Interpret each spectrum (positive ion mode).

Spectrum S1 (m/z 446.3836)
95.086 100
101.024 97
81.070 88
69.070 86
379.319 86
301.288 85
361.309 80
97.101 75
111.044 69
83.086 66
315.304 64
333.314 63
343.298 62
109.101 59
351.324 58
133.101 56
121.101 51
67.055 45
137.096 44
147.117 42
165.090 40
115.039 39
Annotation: Fragments with one fitting formula: 147.117 C11H15+, 137.096 C9H13O+, 133.101 C10H13+, 115.039 C5H7O3+, 111.044 C6H7O2+, 109.101 C8H13+, 101.024 C4H5O3+, 97.101 C7H13+, 95.086 C7H11+. No confident formula. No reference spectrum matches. Retention 55.8 min.

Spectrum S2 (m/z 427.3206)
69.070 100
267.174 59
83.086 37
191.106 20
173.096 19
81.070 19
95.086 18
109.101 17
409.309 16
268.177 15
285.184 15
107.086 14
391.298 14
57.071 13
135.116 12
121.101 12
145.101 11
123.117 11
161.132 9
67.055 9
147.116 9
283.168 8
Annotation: Fragments with one fitting formula: 161.132 C12H17+, 147.116 C11H15+, 145.101 C11H13+, 135.116 C10H15+, 123.117 C9H15+, 109.101 C8H13+, 107.086 C8H11+, 95.086 C7H11+. No confident formula. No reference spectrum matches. Retention 55.8 min.

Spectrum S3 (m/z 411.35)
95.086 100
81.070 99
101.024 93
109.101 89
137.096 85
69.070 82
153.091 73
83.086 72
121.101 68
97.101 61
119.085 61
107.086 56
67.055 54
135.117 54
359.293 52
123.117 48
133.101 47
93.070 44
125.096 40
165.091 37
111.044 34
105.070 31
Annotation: Fragments with one fitting formula: 137.096 C9H13O+, 135.117 C10H15+, 133.101 C10H13+, 125.096 C8H13O+, 123.117 C9H15+, 119.085 C9H11+, 111.044 C6H7O2+, 109.101 C8H13+, 107.086 C8H11+, 105.070 C8H9+, 101.024 C4H5O3+, 97.101 C7H13+, 95.086 C7H11+, 93.070 C7H9+. No confident formula. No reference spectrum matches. Retention 55.8 min.

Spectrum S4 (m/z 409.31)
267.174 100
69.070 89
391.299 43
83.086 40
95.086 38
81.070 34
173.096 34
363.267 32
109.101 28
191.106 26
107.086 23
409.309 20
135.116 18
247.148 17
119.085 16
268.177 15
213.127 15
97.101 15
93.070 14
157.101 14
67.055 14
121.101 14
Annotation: Fragments with one fitting formula: 157.101 C12H13+, 135.116 C10H15+, 119.085 C9H11+, 109.101 C8H13+, 107.086 C8H11+, 97.101 C7H13+, 95.086 C7H11+. No confident formula. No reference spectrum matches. Retention 55.8 min.

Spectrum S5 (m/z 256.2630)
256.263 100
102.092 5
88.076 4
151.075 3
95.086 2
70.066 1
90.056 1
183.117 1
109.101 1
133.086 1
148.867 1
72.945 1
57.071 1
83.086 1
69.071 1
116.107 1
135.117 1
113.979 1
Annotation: Fragments with one fitting formula: 116.107 C6H14NO+, 102.092 C5H12NO+, 88.076 C4H10NO+. No confident formula. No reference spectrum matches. Retention 55.8 min.

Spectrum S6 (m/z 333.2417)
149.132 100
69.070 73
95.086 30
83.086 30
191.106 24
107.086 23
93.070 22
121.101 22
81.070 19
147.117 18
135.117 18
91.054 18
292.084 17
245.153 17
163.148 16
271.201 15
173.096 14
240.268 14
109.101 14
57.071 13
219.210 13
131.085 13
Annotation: Fragments with one fitting formula: 163.148 C12H19+, 149.132 C11H17+, 147.117 C11H15+, 135.117 C10H15+, 131.085 C10H11+, 109.101 C8H13+, 107.086 C8H11+, 95.086 C7H11+, 93.070 C7H9+, 91.054 C7H7+. No confident formula. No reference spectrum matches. Retention 55.8 min.

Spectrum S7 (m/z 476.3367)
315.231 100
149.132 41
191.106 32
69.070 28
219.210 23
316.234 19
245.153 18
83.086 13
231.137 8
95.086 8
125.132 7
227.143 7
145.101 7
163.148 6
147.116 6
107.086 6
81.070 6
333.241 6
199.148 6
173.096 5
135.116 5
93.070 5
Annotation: Fragments with one fitting formula: 163.148 C12H19+, 149.132 C11H17+, 147.116 C11H15+, 145.101 C11H13+, 135.116 C10H15+, 125.132 C9H17+, 107.086 C8H11+, 95.086 C7H11+. No confident formula. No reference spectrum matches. Retention 55.8 min.

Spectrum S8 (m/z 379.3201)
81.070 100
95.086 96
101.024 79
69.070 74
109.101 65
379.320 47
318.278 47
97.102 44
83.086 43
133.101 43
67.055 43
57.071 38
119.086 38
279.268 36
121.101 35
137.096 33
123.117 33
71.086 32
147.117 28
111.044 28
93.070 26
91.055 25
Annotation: Fragments with one fitting formula: 147.117 C11H15+, 137.096 C9H13O+, 133.101 C10H13+, 123.117 C9H15+, 119.086 C9H11+, 111.044 C6H7O2+, 109.101 C8H13+, 101.024 C4H5O3+, 97.102 C7H13+, 95.086 C7H11+. No confident formula. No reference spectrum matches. Retention 55.8 min.

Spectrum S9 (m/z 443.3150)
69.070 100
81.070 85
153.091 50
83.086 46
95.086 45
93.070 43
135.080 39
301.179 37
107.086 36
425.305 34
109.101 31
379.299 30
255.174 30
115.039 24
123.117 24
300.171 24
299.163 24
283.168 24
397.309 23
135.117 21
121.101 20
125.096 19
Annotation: Fragments with one fitting formula: 135.117 C10H15+, 135.080 C9H11O+, 125.096 C8H13O+, 123.117 C9H15+, 115.039 C5H7O3+, 109.101 C8H13+, 107.086 C8H11+, 95.086 C7H11+, 93.070 C7H9+. No confident formula. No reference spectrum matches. Retention 55.9 min.

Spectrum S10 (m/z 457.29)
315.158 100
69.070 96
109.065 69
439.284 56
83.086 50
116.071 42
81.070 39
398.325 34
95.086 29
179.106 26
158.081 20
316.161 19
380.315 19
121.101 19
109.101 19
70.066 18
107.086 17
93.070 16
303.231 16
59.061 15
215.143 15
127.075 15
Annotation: Fragments with one fitting formula: 158.081 C7H12NO3+, 127.075 C7H11O2+, 116.071 C5H10NO2+, 109.101 C8H13+, 109.065 C7H9O+, 107.086 C8H11+, 95.086 C7H11+, 93.070 C7H9+. No confident formula. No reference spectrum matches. Retention 55.9 min.

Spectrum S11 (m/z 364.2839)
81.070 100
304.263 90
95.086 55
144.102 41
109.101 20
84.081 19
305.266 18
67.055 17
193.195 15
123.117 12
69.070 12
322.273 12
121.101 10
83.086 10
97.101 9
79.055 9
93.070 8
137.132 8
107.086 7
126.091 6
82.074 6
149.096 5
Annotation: Fragments with one fitting formula: 149.096 C10H13O+, 144.102 C7H14NO2+, 137.132 C10H17+, 126.091 C7H12NO+, 123.117 C9H15+, 109.101 C8H13+, 107.086 C8H11+, 97.101 C7H13+, 95.086 C7H11+. No confident formula. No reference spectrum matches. Retention 55.9 min.

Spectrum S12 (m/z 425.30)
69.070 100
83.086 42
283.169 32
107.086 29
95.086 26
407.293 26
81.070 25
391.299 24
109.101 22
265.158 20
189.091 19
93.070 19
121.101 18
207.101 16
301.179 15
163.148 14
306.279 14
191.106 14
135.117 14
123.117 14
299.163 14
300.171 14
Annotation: Fragments with one fitting formula: 163.148 C12H19+, 135.117 C10H15+, 123.117 C9H15+, 109.101 C8H13+, 107.086 C8H11+, 95.086 C7H11+, 93.070 C7H9+. No confident formula. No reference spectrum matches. Retention 55.9 min.

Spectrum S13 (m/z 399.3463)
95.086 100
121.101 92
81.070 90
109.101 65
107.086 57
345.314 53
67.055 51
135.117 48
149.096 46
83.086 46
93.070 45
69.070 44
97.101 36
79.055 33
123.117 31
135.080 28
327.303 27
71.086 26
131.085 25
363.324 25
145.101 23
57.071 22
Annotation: Fragments with one fitting formula: 149.096 C10H13O+, 145.101 C11H13+, 135.117 C10H15+, 135.080 C9H11O+, 131.085 C10H11+, 123.117 C9H15+, 109.101 C8H13+, 107.086 C8H11+, 97.101 C7H13+, 95.086 C7H11+, 93.070 C7H9+. No confident formula. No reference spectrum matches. Retention 55.9 min.

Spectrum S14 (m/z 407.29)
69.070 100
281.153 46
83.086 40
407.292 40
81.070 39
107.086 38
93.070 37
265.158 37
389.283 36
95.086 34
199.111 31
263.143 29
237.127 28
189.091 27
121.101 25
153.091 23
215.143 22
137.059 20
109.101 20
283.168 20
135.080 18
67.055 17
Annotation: Fragments with one fitting formula: 137.059 C8H9O2+, 135.080 C9H11O+, 109.101 C8H13+, 107.086 C8H11+, 95.086 C7H11+, 93.070 C7H9+. No confident formula. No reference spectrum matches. Retention 55.9 min.

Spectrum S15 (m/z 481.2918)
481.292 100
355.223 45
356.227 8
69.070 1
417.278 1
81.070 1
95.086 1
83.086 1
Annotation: No confident formula. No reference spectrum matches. Retention 55.9 min.

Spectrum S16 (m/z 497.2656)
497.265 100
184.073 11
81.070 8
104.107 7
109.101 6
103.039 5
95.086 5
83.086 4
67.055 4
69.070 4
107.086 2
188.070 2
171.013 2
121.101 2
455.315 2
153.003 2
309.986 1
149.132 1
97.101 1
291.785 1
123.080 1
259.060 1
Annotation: Fragments with one fitting formula: 149.132 C11H17+, 123.080 C8H11O+, 109.101 C8H13+, 107.086 C8H11+, 104.107 C5H14NO+, 103.039 C4H7O3+, 97.101 C7H13+, 95.086 C7H11+, 83.086 C6H11+. No confident formula. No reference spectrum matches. Retention 55.9 min.

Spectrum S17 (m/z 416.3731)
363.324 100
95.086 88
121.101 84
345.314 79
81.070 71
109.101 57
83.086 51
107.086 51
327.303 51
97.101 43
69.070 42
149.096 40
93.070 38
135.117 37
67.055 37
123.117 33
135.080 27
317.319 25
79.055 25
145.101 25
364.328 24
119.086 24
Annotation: Fragments with one fitting formula: 149.096 C10H13O+, 145.101 C11H13+, 135.117 C10H15+, 135.080 C9H11O+, 123.117 C9H15+, 119.086 C9H11+, 109.101 C8H13+, 107.086 C8H11+, 97.101 C7H13+, 95.086 C7H11+, 93.070 C7H9+. No confident formula. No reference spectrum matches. Retention 55.9 min.

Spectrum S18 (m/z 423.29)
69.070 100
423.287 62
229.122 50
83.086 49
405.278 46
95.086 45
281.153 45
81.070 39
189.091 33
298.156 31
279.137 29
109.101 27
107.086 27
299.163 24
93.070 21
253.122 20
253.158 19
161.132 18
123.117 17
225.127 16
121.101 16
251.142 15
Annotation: Fragments with one fitting formula: 161.132 C12H17+, 123.117 C9H15+, 109.101 C8H13+, 107.086 C8H11+, 95.086 C7H11+. No confident formula. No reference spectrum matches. Retention 56.0 min.

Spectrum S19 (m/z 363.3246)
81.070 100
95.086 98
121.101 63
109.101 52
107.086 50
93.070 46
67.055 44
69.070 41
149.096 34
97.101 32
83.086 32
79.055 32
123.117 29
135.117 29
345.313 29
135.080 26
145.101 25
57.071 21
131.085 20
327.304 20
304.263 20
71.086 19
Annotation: Fragments with one fitting formula: 149.096 C10H13O+, 145.101 C11H13+, 135.117 C10H15+, 135.080 C9H11O+, 131.085 C10H11+, 123.117 C9H15+, 109.101 C8H13+, 107.086 C8H11+, 97.101 C7H13+, 95.086 C7H11+, 93.070 C7H9+. No confident formula. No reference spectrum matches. Retention 56.0 min.

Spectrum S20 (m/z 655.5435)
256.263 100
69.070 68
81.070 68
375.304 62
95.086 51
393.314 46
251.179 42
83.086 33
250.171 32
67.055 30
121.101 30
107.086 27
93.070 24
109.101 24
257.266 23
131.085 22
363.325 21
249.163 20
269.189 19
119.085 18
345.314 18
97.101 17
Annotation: Fragments with one fitting formula: 131.085 C10H11+, 119.085 C9H11+, 109.101 C8H13+, 107.086 C8H11+, 97.101 C7H13+, 95.086 C7H11+, 93.070 C7H9+. No confident formula. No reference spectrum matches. Retention 56.0 min.

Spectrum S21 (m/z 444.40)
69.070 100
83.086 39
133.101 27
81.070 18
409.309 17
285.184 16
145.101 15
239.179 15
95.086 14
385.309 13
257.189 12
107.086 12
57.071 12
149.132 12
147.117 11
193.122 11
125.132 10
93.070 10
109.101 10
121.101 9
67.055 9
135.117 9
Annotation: Fragments with one fitting formula: 149.132 C11H17+, 147.117 C11H15+, 145.101 C11H13+, 135.117 C10H15+, 133.101 C10H13+, 125.132 C9H17+, 109.101 C8H13+, 107.086 C8H11+, 95.086 C7H11+, 93.070 C7H9+. No confident formula. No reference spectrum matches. Retention 56.0 min.

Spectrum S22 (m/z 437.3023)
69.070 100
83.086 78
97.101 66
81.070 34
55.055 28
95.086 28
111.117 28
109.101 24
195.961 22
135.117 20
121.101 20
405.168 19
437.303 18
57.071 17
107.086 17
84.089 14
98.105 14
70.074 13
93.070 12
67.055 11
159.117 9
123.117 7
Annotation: Fragments with one fitting formula: 159.117 C12H15+, 135.117 C10H15+, 123.117 C9H15+, 111.117 C8H15+, 109.101 C8H13+, 107.086 C8H11+, 97.101 C7H13+, 95.086 C7H11+, 93.070 C7H9+. No confident formula. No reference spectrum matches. Retention 56.0 min.

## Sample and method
Sample origin: Aspergillus wentii
Acquired on: Q Exactive
Title: FAC-MS A terreus
